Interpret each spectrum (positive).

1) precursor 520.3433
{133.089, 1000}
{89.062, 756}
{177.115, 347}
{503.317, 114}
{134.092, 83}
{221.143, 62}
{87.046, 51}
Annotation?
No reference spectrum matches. No formula scored well. Mass differences fit NH3 to 503.317. Small ions: 87.046 C4H7O2+. Observed at 3.2 min.

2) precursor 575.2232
{575.223, 1000} <C31H36NaO9+ (precursor)>
{249.116, 202} <C14H17O4+>
{250.121, 77}
{495.164, 66}
{337.110, 46} <C20H17O5+>
{251.124, 43} <C12H20NaO4+>
{181.054, 37}
{365.146, 36}
{233.086, 35}
{167.074, 31}
{307.157, 21} <C17H23O5+>
{440.167, 17}
{496.163, 16}
{443.191, 15} <C28H27O5+>
{261.116, 15} <C15H17O4+>
{417.159, 14} <C22H25O8+>
{319.119, 14}
{363.139, 14}
Identity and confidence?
C31H36NaO9+; most likely C31H36O9 as [M+Na]+. No structure assigned. A better scan would help confirm this. Observed at 3.3 min.

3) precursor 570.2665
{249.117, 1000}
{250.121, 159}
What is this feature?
Best ion formula, uncertain: C31H40NO9+. Another ion of the same compound would help confirm this. Observed at 3.3 min.

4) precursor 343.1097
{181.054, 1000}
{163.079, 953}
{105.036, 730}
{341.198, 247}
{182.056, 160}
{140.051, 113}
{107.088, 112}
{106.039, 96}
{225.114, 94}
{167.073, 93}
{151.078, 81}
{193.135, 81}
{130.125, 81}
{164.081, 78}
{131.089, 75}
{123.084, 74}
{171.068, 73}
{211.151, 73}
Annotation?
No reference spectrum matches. No formula scored well. Small ions: 130.125 C7H16NO+, 107.088 C8H11+. Observed at 3.3 min.

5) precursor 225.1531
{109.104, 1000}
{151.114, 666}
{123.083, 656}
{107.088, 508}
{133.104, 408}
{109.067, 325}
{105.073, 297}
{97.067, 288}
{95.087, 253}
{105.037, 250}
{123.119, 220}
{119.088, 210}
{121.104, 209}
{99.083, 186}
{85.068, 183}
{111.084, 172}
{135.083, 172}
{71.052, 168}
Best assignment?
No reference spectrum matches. No formula scored well. Small ions: 123.119 C9H15+, 109.067 C7H9O+, 107.088 C8H11+, 97.067 C6H9O+. Observed at 3.3 min.

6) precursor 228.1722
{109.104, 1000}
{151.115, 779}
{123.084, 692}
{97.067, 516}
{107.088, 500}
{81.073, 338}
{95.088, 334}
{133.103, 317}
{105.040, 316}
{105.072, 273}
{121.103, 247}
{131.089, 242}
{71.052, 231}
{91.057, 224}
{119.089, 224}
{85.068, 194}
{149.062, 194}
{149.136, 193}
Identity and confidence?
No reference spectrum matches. No formula scored well. Small ions: 121.103 C9H13+, 97.067 C6H9O+. Observed at 3.3 min.

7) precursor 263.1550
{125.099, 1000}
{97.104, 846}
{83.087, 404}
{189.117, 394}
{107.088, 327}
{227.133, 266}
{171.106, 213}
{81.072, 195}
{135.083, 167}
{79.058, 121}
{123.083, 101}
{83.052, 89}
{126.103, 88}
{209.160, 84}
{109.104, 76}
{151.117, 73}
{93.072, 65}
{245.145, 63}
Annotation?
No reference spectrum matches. No formula scored well. Mass differences fit 2 H2O to 227.133. Small ions: 107.088 C8H11+, 93.072 C7H9+, 83.087 C6H11+, 81.072 C6H9+. Observed at 3.4 min.

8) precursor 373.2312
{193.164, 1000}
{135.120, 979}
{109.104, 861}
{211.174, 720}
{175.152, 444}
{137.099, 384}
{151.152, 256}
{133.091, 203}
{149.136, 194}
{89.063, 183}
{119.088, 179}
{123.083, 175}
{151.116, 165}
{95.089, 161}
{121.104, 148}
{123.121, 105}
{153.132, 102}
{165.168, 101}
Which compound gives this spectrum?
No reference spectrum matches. No formula scored well. Small ions: 123.083 C8H11O+. Observed at 3.6 min.

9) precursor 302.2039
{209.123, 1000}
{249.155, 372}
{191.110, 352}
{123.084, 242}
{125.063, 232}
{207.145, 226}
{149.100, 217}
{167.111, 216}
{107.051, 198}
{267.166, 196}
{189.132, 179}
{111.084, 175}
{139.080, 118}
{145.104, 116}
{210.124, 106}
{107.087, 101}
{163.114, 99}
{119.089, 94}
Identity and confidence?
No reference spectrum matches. No formula scored well. Mass differences fit H2O + NH3 to 267.166. Small ions: 107.087 C8H11+. Observed at 3.6 min.

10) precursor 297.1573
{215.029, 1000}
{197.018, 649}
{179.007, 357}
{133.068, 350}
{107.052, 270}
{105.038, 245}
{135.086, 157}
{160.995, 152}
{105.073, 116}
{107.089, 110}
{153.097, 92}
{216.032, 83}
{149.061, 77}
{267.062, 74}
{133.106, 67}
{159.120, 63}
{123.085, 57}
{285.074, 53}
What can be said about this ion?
Best ion formula, uncertain: C18H21N2O2+. A better scan would help confirm this. Much of the strong signal is not assigned to this ion. Observed at 3.7 min.

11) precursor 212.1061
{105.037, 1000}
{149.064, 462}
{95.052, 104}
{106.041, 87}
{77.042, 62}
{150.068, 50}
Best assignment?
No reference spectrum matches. Ranked ion formulas (unconfirmed): C6H18N3O3S+ (80% of fragment height). Observed at 3.7 min.

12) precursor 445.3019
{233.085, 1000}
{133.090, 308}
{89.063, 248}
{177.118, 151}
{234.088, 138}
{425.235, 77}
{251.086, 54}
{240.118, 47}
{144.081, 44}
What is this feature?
Best ion formula, uncertain: C21H41N4O6+. A better scan would help confirm this. Observed at 3.8 min.

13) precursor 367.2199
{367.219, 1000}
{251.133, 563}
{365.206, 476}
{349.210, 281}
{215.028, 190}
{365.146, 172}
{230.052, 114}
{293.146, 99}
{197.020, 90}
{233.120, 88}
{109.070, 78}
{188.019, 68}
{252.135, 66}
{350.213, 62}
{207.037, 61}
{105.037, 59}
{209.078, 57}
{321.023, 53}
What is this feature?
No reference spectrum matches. No formula scored well. Mass differences fit H2O to 349.210. Observed at 3.9 min.

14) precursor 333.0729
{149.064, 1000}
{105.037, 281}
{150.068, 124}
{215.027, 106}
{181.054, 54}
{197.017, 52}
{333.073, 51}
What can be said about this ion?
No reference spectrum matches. Ranked ion formulas (unconfirmed): C16H17N2O2S2+ (81% of fragment height). The first would be C16H16N2O2S2 as [M+H]+. Under C16H17N2O2S2+: assigned ions: 215.027 C11H7N2OS+, 105.037 C4H9OS+. Observed at 3.9 min.

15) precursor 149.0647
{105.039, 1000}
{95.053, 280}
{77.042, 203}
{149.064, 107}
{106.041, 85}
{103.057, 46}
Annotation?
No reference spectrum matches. Ranked ion formulas (unconfirmed): C6H13O2S+ (71% of fragment height). Observed at 4.0 min.

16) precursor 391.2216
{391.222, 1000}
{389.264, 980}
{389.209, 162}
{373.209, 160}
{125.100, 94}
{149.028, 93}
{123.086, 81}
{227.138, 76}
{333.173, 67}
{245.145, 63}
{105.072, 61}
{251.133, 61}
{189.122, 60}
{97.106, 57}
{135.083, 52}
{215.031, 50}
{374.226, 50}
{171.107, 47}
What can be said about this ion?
Best ion formula, uncertain: C19H32N2NaO5+. Another ion of the same compound would help confirm this. Observed at 4.2 min.

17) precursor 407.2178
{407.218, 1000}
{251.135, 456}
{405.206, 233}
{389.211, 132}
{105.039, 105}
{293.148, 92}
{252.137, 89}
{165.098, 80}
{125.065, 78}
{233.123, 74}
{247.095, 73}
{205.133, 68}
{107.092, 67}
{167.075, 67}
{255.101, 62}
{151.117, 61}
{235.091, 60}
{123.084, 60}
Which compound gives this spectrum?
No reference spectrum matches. No formula scored well. Mass differences fit H2O to 389.211. Observed at 4.2 min.

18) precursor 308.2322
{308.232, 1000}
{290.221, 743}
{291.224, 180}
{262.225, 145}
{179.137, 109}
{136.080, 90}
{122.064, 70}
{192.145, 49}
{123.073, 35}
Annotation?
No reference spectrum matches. Ranked ion formulas (unconfirmed): C17H30N3O2+ (28% of fragment height). The first would be C17H29N3O2 as [M+H]+. Mass differences fit H2O to 290.221, CH2O2 to 262.225. Observed at 4.2 min.

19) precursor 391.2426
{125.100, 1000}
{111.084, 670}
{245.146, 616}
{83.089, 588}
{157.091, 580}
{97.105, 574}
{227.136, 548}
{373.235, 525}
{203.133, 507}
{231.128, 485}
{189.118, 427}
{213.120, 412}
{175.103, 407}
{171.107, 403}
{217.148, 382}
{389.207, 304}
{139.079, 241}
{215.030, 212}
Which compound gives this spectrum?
Best ion formula, uncertain: C21H36NaO5+. The call may need more than this one scan. Much of the strong signal is not assigned to this ion. Observed at 4.4 min.

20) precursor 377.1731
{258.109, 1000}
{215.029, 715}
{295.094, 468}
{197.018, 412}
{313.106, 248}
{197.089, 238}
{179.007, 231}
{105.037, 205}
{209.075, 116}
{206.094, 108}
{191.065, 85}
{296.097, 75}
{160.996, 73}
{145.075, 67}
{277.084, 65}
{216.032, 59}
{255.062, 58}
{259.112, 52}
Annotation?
Best ion formula, uncertain: C19H30KO5+. Another ion of the same compound would help confirm this. Much of the strong signal is not assigned to this ion. Observed at 4.6 min.

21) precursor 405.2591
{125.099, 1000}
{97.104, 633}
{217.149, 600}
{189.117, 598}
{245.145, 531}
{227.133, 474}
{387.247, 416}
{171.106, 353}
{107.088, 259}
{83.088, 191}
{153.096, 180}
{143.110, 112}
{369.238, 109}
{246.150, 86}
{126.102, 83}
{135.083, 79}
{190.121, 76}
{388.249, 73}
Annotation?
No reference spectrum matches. No formula scored well. Mass differences fit H2O to 387.247, 2 H2O to 369.238. Observed at 4.7 min.

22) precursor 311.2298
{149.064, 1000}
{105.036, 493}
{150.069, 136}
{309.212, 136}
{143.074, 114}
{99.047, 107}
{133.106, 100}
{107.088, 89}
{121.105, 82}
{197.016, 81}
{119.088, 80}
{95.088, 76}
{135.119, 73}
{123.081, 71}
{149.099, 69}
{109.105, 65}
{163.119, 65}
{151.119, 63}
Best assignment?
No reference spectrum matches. No formula scored well. Small ions: 135.119 C10H15+, 107.088 C8H11+. Observed at 4.8 min.

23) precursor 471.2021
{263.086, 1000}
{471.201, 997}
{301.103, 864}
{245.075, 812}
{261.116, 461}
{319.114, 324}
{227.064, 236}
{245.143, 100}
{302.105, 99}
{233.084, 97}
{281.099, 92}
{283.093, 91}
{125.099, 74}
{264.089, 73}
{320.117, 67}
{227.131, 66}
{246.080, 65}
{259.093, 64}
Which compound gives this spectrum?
Best ion formula, uncertain: C24H32NaO8+. A better scan would help confirm this. Observed at 4.9 min.

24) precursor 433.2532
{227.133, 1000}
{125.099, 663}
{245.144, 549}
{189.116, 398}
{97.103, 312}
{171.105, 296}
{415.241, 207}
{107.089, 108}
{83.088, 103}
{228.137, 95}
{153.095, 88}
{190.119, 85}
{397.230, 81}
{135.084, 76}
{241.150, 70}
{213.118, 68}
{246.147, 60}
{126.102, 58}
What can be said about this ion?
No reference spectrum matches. No formula scored well. Mass differences fit H2O to 415.241. Small ions: 97.103 C7H13+. Observed at 4.9 min.

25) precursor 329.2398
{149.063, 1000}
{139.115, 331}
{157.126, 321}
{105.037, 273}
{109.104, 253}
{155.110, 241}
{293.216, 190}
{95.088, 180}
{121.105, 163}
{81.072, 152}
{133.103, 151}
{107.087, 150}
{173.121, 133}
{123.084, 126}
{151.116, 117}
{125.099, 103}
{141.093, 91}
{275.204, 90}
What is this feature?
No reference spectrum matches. No formula scored well. Small ions: 107.087 C8H11+, 81.072 C6H9+. Observed at 5.0 min.

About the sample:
Sample origin: Homo sapiens
Acquired on: maXis
Preparation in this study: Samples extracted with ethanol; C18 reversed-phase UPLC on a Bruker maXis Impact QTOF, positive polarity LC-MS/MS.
Method: C18 RP-UPLC maXis Impact positive mode
Material: oral cavity swab
Clinical group: healthy late preterm infant
